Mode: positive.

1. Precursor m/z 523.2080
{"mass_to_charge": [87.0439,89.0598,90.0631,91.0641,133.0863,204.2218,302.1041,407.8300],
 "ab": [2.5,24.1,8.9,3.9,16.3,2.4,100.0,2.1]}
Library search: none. Candidate ion formulas, none certain: C28H31N2O8+ 0.14. Fragments with one fitting formula: 133.0863 C6H13O3+, 89.0598 C4H9O2+. Possible markers: 133.0863 (polyethylene glycol unit), 89.0598 (polyethylene glycol unit). Observed at 2.3 min.

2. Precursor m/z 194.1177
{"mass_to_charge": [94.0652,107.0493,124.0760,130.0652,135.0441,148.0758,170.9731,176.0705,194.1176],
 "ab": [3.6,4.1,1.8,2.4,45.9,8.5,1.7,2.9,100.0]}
Fragment formulas: 148.0758 C9H10NO+, 135.0441 C8H7O2+, 130.0652 C9H8N+, 107.0493 C7H7O+, 94.0652 C6H8N+. Tentatively (4-carboxyphenyl)methyl-trimethylazanium, C[N+](C)(C)Cc1ccc(C(=O)O)cc1 or a related isomer (C11H16NO2, [M]+). (p = 0.51). Observed at 2.5 min.
Structure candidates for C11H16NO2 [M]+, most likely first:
- (4-carboxyphenyl)methyl-trimethylazanium, C[N+](C)(C)Cc1ccc(C(=O)O)cc1: 32%
- (3-carboxyphenyl)methyl-trimethylazanium, C[N+](C)(C)Cc1cccc(C(=O)O)c1: 6%
- other: 62%

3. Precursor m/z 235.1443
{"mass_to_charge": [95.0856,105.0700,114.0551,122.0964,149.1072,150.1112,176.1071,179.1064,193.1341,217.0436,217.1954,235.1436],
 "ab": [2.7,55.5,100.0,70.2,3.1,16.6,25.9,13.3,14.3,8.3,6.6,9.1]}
Assigned ions: 193.1341 C11H17N2O+, 179.1064 C11H15O2+, 176.1071 C11H14NO+, 122.0964 C8H12N+, 114.0551 C5H8NO2+, 105.0700 C8H9+. [M+H]+ of C13H18N2O2, probably 3-acetamido-N-(2-phenylethyl)propanamide, CC(=O)NCCC(=O)NCCc1ccccc1. Class: Carboxylic acids and derivatives. (p = 0.80). Observed at 2.5 min.
Structure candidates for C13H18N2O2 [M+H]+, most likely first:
- 3-acetamido-N-(2-phenylethyl)propanamide, CC(=O)NCCC(=O)NCCc1ccccc1: 80%
- other: 20%

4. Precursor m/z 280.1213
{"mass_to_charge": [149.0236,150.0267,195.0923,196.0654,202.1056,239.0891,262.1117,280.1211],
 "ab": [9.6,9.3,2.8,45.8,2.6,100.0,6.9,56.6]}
Tentative composition C12H18N5OS+. This scan alone may not settle the call. Observed at 2.4 min.

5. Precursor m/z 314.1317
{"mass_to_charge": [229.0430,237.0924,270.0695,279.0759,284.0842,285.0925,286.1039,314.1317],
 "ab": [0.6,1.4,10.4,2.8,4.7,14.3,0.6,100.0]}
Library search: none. Candidate ion formulas, none certain: C17H20N3OS+ 0.61; C19H21ClNO+ 0.21. Top candidate: [M+H]+ of C17H19N3OS. If C17H20N3OS+: assigned ions: 284.0842 C15H14N3OS+, 270.0695 C14H12N3OS+. Observed at 2.4 min.

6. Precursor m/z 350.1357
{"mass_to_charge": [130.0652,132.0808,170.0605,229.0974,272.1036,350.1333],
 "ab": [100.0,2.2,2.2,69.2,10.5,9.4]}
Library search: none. Candidate ion formulas, none certain: C16H20N3O6+ 0.43. Fragments with one fitting formula: 130.0652 C9H8N+. Possible markers: 130.0652 (indole methylene). Observed at 2.5 min.

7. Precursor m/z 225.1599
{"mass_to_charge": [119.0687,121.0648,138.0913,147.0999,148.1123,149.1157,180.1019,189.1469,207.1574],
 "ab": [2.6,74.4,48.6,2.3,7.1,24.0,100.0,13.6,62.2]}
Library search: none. No formula scored well. Neutral losses: C2H7N to 180.1019. Fragments with one fitting formula: 148.1123 C10H14N+. Observed at 2.2 min.

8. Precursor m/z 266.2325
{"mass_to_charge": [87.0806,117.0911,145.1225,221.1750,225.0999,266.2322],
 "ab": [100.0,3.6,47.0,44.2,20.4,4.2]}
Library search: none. No formula scored well. Neutral losses: C2H7N to 221.1750. Observed at 2.8 min.

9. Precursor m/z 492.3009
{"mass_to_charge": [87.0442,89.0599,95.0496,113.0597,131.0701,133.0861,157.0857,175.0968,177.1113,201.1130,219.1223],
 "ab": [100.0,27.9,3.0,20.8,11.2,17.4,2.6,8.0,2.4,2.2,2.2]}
Fragment formulas: 113.0597 C6H9O2+, 89.0599 C4H9O2+, 87.0442 C4H7O2+. Tentatively OCCOCCOCCOCCOCCOOCCOCCOCCOCCOCCO or a related isomer (C20H42O12, [M+NH4]+). Class: Organooxygen compounds. (p = 0.52). Observed at 2.1 min.
Structure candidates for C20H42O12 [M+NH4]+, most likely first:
- OCCOCCOCCOCCOCCOOCCOCCOCCOCCOCCO: 20%
- other: 80%

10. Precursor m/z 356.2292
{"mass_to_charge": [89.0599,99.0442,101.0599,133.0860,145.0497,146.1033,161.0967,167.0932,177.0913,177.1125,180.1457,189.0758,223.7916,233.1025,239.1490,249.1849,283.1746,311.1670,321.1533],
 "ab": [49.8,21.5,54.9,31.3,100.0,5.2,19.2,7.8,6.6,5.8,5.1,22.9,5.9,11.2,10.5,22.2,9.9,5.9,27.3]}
Fragment formulas: 145.0497 C6H9O4+, 101.0599 C5H9O2+. C15H34NO8+; most likely C15H30O8 as [M+NH4]+. No structure assigned. (p = 0.77). Observed at 2.0 min.
Structure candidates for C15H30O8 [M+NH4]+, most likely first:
- CCOC(=O)CCOCCOCCOCCOCCOCCO: 10%
- other: 90%

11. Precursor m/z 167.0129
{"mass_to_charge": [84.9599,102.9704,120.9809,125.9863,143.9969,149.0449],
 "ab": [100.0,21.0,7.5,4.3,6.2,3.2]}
Likely calcium adduct ion: CaC5H7N2O2+. (p = 0.89). Observed at 2.5 min.

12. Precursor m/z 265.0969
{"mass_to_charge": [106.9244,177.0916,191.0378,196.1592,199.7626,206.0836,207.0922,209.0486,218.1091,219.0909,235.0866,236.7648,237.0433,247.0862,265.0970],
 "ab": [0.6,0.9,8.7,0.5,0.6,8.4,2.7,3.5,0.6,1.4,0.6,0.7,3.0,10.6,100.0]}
Assigned ions: 247.0862 C16H11N2O+, 235.0866 C15H11N2O+, 219.0909 C15H11N2+, 207.0922 C14H11N2+. C16H13N2O2+; most likely C16H12N2O2 as [M+H]+. No structure assigned. (p = 0.86). Observed at 2.7 min.
Structure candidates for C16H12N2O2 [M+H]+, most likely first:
- Perlolyrine, OCc1ccc(-c2nccc3c2[nH]c2ccccc23)o1: 36%
- OCc1ccc(-c2nccc3[nH]c4ccccc4c23)o1: 6%
- [2-(9H-pyrido[3,4-b]indol-1-yl)furan-3-yl]methanol, OCc1ccoc1-c1nccc2c1[nH]c1ccccc12: 3%
- other: 55%

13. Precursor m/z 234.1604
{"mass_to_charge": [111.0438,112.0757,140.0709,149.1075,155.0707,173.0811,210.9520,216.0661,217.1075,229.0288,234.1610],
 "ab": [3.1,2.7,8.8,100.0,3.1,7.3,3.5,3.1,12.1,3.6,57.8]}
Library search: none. Candidate ion formulas, none certain: C13H20N3O+ 0.18. Fragments with one fitting formula: 149.1075 C9H13N2+. Observed at 2.5 min.

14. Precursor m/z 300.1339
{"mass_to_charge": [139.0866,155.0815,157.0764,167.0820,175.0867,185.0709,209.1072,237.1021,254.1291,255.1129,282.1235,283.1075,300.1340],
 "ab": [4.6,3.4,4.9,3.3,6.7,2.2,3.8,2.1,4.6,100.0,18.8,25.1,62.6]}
Fragment formulas: 283.1075 C16H15N2O3+, 282.1235 C16H16N3O2+, 255.1129 C15H15N2O2+, 175.0867 C10H11N2O+. Tentatively O=C1C2CC3(O)c4ccccc4NC3N2C(=O)C2CCCN12 or a related isomer (C16H17N3O3, [M+H]+). (p = 0.51). Observed at 2.1 min.
Structure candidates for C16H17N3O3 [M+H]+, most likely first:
- O=C1C2CC3(O)c4ccccc4NC3N2C(=O)C2CCCN12: 51%
- O=C1C(CC23OC2Nc2ccccc23)N=C(O)C2CCCN12 (in silico): 4%
- other: 45%

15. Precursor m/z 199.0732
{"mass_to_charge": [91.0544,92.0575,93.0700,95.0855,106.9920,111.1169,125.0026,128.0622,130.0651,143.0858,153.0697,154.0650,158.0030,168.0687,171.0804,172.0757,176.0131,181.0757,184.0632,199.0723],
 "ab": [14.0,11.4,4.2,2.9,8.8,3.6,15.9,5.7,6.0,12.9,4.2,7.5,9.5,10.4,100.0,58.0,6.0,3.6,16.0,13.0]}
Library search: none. No formula scored well. Fragments with one fitting formula: 143.0858 C11H11+, 130.0651 C9H8N+, 91.0544 C7H7+. Observed at 2.4 min.

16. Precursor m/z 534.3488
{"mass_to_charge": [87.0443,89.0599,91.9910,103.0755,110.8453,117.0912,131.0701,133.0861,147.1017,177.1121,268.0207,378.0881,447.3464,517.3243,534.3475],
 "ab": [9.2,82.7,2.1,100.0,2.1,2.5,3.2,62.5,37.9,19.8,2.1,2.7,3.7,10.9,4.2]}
Fragments: 147.1017 C7H15O3+, 133.0861 C6H13O3+, 103.0755 C5H11O2+, 89.0599 C4H9O2+. [M+NH4]+ of C23H48O12, probably COCCOCCOCCOCCOCCOCCOCCOCCOCCOCCOCCO. Class: Organooxygen compounds. (p = 0.77). Observed at 2.6 min.
Structure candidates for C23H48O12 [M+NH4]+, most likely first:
- COCCOCCOCCOCCOCCOCCOCCOCCOCCOCCOCCO: 77%
- other: 23%

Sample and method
Species: Amycolatopsis
Mass spectrometer: Q-Exactive
Study design: Non-targeted MS/MS profiling of extracts from Amycolatopsis cell cultures, with blank runs included.
Preparation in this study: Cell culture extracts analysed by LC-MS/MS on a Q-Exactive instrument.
Method: Q-Exactive LC-MS/MS
Material: cell culture extract
Study: Amycolatopsis Extracts
Tags: Amycolatopsis, LC-MS/MS, extracts
